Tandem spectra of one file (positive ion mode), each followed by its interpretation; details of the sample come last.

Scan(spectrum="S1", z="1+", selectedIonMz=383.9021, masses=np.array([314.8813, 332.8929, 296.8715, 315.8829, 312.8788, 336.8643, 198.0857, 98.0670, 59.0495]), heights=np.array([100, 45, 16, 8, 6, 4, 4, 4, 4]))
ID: Likely inorganic or metal-containing ion. Estimated probability 0.80. RT 20 s.

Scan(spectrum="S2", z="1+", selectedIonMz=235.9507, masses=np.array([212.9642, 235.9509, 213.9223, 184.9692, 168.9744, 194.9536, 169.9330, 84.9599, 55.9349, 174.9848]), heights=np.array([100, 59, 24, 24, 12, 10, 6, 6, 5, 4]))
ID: Likely inorganic or metal-containing ion. Estimated probability 0.80. RT 140 s.

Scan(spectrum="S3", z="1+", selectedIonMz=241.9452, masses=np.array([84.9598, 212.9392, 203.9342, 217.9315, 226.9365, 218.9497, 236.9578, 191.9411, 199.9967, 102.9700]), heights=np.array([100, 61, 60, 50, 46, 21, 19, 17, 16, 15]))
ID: Likely inorganic or metal-containing ion. Estimated probability 0.65. RT 195 s.

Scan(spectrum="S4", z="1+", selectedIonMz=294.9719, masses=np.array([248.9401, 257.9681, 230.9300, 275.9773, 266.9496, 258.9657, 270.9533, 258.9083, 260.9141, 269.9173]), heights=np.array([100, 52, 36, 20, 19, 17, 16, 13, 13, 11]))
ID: Likely inorganic or metal-containing ion. Estimated probability 0.65. RT 225 s.

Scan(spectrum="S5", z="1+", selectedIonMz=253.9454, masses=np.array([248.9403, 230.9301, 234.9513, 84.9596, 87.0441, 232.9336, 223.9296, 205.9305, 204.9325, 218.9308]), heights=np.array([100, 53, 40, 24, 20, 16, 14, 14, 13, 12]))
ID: Likely inorganic or metal-containing ion. Estimated probability 0.80. RT 225 s.

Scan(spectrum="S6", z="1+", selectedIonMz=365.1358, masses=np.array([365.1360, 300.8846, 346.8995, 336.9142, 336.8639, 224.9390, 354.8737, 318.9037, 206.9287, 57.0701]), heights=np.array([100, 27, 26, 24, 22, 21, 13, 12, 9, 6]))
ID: By mass alone: 57.0701 C4H9+. RT 245 s.

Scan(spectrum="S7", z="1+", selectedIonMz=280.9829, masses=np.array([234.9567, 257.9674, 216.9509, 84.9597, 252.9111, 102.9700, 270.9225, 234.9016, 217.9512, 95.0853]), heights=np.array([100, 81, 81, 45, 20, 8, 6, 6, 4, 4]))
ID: Likely inorganic or metal-containing ion. Estimated probability 0.80. RT 326 s.

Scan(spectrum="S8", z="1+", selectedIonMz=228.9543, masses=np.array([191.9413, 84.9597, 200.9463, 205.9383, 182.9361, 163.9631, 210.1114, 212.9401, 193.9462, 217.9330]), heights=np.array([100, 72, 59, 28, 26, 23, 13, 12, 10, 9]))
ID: Likely inorganic or metal-containing ion. Estimated probability 0.80. RT 328 s.

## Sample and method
Acquired on: Q Exactive
Study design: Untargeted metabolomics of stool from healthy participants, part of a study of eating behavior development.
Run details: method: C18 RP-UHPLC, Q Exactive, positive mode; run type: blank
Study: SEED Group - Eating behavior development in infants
